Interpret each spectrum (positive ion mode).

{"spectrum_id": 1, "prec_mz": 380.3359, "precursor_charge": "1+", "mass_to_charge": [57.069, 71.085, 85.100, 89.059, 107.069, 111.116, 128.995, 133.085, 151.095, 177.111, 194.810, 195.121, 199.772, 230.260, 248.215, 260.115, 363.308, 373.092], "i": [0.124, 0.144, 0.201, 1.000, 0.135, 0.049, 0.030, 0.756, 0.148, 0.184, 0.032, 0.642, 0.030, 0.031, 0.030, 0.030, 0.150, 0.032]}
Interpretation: Tentatively 3,6,9,12-Tetraoxatetracosan-1-ol, CCCCCCCCCCCCOCCOCCOCCOCCO or a related isomer (C20H42O5, [M+NH4]+). tR 10.9 min.
Chance of each structure for C20H42O5 [M+NH4]+: 3,6,9,12-Tetraoxatetracosan-1-ol, CCCCCCCCCCCCOCCOCCOCCOCCO: 0.69 | 2-[2-[2-[2-(5-methylundecoxy)ethoxy]ethoxy]ethoxy]ethanol, CCCCCCC(C)CCCCOCCOCCOCCOCCO: 0.05 | something else: 0.26
Peak assignments: 363.308 C20H43O5+ (loss of NH3) | 195.121 C8H19O5+ | 151.095 C6H15O4+ | 111.116 C8H15+ | 107.069 C4H11O3+ | 85.100 C6H13+ | 71.085 C5H11+ | 57.069 C4H9+

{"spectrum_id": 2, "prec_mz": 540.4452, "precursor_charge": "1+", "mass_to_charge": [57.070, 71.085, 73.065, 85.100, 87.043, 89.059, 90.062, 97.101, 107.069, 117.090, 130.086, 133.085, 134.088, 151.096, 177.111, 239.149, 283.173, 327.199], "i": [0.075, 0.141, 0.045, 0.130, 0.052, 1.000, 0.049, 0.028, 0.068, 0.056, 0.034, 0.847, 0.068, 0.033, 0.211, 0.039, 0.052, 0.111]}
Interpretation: Tentatively CCCCCCCCCCCCCCOCCOCCOCCOCCOCCOCCOCCO or a related isomer (C28H58O8, [M+NH4]+). tR 11.1 min.
Chance of each structure for C28H58O8 [M+NH4]+: CCCCCCCCCCCCCCOCCOCCOCCOCCOCCOCCOCCO: 0.57 | something else: 0.43
Peak assignments: 327.199 C14H31O8+ | 283.173 C12H27O7+ | 117.090 C6H13O2+ | 107.069 C4H11O3+ | 87.043 C4H7O2+ | 85.100 C6H13+ | 73.065 C4H9O+ | 71.085 C5H11+ | 57.070 C4H9+

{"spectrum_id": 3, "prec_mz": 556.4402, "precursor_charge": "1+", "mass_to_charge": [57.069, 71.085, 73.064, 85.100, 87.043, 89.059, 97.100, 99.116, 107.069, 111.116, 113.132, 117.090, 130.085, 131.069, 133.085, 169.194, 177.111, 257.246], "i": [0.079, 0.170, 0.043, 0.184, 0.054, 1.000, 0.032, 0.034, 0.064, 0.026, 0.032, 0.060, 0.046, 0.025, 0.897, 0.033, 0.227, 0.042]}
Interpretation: Tentatively Octaethylene glycol monododecyl ether, CCCCCCCCCCCCOCCOCCOCCOCCOCCOCCOCCOCCO or a related isomer (C28H58O9, [M+NH4]+). tR 11.1 min.
Chance of each structure for C28H58O9 [M+NH4]+: Octaethylene glycol monododecyl ether, CCCCCCCCCCCCOCCOCCOCCOCCOCCOCCOCCOCCO: 0.57 | something else: 0.43
Peak assignments: 257.246 C16H33O2+ | 177.111 C8H17O4+ | 133.085 C6H13O3+ | 117.090 C6H13O2+ | 107.069 C4H11O3+ | 89.059 C4H9O2+ | 87.043 C4H7O2+ | 85.100 C6H13+ | 73.064 C4H9O+ | 71.085 C5H11+ | 57.069 C4H9+

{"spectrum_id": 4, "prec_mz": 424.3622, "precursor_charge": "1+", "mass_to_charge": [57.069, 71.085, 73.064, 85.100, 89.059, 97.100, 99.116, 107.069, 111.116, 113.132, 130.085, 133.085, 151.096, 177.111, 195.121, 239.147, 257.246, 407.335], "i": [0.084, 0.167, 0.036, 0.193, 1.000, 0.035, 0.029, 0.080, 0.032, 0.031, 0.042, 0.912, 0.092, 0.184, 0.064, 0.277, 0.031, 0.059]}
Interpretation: [M+NH4]+ of C22H46O6; probably Laureth-5, CCCCCCCCCCCCOCCOCCOCCOCCOCCO or a near isomer. tR 11.0 min.
Chance of each structure for C22H46O6 [M+NH4]+: Laureth-5, CCCCCCCCCCCCOCCOCCOCCOCCOCCO: 0.81 | something else: 0.19
Peak assignments: 407.335 C22H47O6+ (loss of NH3) | 239.147 C10H23O6+ | 195.121 C8H19O5+ | 151.096 C6H15O4+ | 107.069 C4H11O3+ | 85.100 C6H13+ | 71.085 C5H11+ | 57.069 C4H9+

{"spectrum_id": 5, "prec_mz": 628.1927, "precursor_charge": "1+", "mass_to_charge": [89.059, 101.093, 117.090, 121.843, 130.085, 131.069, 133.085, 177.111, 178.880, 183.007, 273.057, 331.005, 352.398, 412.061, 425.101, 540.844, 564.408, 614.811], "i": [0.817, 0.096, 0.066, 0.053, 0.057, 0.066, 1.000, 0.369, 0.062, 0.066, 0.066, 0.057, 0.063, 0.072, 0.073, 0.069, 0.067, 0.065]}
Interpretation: By mass alone: 133.085 C6H13O3+, 131.069 C6H11O3+, 130.085 C6H12NO2+, 117.090 C6H13O2+, 89.059 C4H9O2+. Commonly read as 133.085 (polyethylene glycol unit), 89.059 (polyethylene glycol unit), though other structures fit. tR 11.0 min.

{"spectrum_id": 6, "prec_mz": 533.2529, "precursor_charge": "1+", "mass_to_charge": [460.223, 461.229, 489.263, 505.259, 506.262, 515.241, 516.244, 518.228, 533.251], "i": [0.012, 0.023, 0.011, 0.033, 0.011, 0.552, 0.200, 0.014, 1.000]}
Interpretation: Tentative composition C33H33N4O3+. tR 10.8 min.
Peak assignments: 533.251 C33H33N4O3+ precursor | 515.241 C33H31N4O2+ (loss of H2O) | 461.229 C30H29N4O+ (loss of C3H4O2)

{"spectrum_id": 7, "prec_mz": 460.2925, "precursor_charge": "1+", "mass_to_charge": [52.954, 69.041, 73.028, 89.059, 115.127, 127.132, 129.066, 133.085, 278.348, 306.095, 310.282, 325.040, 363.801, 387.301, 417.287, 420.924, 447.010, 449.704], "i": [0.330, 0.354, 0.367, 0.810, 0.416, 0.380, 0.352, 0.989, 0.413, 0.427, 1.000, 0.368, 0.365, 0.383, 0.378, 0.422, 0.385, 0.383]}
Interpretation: Tentative composition C20H46NO8S+. This ion alone may not settle the call. tR 10.9 min.

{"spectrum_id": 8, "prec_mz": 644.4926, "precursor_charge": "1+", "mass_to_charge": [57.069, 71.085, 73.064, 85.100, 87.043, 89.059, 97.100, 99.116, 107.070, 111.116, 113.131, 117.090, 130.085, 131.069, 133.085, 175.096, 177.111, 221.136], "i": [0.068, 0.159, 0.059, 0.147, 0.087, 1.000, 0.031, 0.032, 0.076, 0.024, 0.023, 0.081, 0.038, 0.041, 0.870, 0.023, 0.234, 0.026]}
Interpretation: Tentatively CCCCCCCCCCCCOCCOCCOCCOCCOCCOCCOCCOCCOCCOCCO or a related isomer (C32H66O11, [M+NH4]+). tR 11.2 min.
Chance of each structure for C32H66O11 [M+NH4]+: CCCCCCCCCCCCOCCOCCOCCOCCOCCOCCOCCOCCOCCOCCO: 0.53 | something else: 0.47
Peak assignments: 177.111 C8H17O4+ | 133.085 C6H13O3+ | 131.069 C6H11O3+ | 117.090 C6H13O2+ | 107.070 C4H11O3+ | 89.059 C4H9O2+ | 87.043 C4H7O2+ | 85.100 C6H13+ | 73.064 C4H9O+ | 71.085 C5H11+ | 57.069 C4H9+

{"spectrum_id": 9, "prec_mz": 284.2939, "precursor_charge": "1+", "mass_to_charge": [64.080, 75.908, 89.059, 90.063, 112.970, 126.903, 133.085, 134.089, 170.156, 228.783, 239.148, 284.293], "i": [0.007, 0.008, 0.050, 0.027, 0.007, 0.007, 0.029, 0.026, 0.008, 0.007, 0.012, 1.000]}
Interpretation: The ion is C18H38NO+. This scan alone may not settle the call. tR 11.1 min.

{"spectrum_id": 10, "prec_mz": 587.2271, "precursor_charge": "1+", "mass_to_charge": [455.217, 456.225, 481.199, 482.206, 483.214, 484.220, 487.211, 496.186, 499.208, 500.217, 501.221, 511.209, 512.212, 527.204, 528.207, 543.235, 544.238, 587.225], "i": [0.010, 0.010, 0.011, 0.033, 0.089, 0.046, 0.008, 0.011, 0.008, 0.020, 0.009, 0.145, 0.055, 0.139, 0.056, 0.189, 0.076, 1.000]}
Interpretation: Tentative composition C35H31N4O5+. This scan alone may not settle the call. tR 10.8 min.
Chance of each structure for C35H30N4O5 [M+H]+: C=CC1=C(C)c2cc3[nH]c(c(C=CC(=O)O)c3C)c3c4nc(cc5[nH]c(cc1n2)c(C)c5C=C)C(C)=C4C(=O)C3C(=O)OC: 0.27 | something else: 0.73
Peak assignments: 587.225 C35H31N4O5+ precursor | 543.235 C34H31N4O3+ (loss of CO2) | 527.204 C33H27N4O3+ (loss of C2H4O2) | 511.209 C33H27N4O2+ (loss of C2H4O3) | 500.217 C32H28N4O2+• | 499.208 C32H27N4O2+ (loss of C3H4O3)

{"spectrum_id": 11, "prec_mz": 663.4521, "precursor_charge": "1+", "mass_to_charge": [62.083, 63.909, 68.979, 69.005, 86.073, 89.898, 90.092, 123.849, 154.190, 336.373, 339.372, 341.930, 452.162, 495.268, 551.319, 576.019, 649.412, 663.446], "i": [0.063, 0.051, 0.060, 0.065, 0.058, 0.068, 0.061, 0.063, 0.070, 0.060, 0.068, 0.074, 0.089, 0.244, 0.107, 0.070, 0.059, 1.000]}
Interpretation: Tentative composition C42H64O4P+. tR 11.0 min.

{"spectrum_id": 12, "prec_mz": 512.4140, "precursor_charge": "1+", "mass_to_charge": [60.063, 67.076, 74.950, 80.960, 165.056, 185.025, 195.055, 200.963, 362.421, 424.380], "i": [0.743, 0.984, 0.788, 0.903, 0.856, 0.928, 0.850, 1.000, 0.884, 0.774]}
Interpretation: The ion is C26H58NO8+. This scan alone may not settle the call. tR 11.1 min.

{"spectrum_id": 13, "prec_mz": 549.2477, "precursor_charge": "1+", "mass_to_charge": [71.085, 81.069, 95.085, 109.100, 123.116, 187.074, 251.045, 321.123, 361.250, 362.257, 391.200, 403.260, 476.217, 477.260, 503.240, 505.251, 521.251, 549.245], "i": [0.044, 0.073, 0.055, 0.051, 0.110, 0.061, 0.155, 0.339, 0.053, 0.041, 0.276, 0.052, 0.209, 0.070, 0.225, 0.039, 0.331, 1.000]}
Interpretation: C33H33N4O4+; most likely C33H32N4O4 as [M+H]+. No structure assigned. tR 10.9 min.
Chance of each structure for C33H32N4O4 [M+H]+: C=Cc1c(C)c2cc3nc4c5c6nc(cc7[nH]c(cc1[nH]2)c(C)c7CC)C(C)=C6C(=O)OC5(O)C(=O)CCC4C3C: 0.06 | C=Cc1c(C)c2cc3[nH]c(cc4nc(cc5nc(cc1[nH]2)C(C)=C5CCC(=O)O)C(CC(=O)O)=C4C)c(C)c3C=C: 0.06 | C=CC1=C(C)c2cc3[nH]c(c4c5[nH]c(cc6nc(cc1n2)C(C)=C6CC)c(C)c5C(=O)OC4=O)C(CCC=O)C3C (in silico): 0.04 | something else: 0.84
Peak assignments: 549.245 C33H33N4O4+ precursor | 521.251 C32H33N4O3+ (loss of CO) | 503.240 C32H31N4O2+ (loss of CH2O2) | 476.217 C30H28N4O2+• | 391.200 C24H27N2O3+ | 187.074 C12H11O2+ | 123.116 C9H15+ | 109.100 C8H13+ | 95.085 C7H11+ | 81.069 C6H9+ | 71.085 C5H11+

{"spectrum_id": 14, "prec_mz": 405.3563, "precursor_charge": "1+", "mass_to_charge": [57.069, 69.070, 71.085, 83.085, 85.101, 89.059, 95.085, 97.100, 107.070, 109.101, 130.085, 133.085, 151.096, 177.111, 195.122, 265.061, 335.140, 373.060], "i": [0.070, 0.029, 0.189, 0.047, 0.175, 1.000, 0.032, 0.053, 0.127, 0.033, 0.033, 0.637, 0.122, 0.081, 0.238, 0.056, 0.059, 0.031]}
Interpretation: Tentatively 2-[2-[2-(2-pentadecoxyethoxy)ethoxy]ethoxy]ethanol, CCCCCCCCCCCCCCCOCCOCCOCCOCCO or a related isomer (C23H48O5, [M+H]+). tR 11.0 min.
Chance of each structure for C23H48O5 [M+H]+: 2-[2-[2-(2-pentadecoxyethoxy)ethoxy]ethoxy]ethanol, CCCCCCCCCCCCCCCOCCOCCOCCOCCO: 0.68 | something else: 0.32
Peak assignments: 195.122 C8H19O5+ | 151.096 C6H15O4+ | 107.070 C4H11O3+ | 97.100 C7H13+ | 85.101 C6H13+ | 83.085 C6H11+ | 71.085 C5H11+ | 57.069 C4H9+

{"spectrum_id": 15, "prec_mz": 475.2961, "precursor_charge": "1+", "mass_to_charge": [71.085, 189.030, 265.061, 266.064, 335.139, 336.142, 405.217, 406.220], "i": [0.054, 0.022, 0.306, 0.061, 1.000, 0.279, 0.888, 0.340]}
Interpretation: Tentative composition C28H44O4P+. tR 11.2 min.
Peak assignments: 405.217 C23H34O4P+ (loss of C5H10) | 335.139 C18H24O4P+ | 265.061 C13H14O4P+ | 71.085 C5H11+

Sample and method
Source given for the study: environmental samples
Instrument: LTQ Orbitrap Elite
This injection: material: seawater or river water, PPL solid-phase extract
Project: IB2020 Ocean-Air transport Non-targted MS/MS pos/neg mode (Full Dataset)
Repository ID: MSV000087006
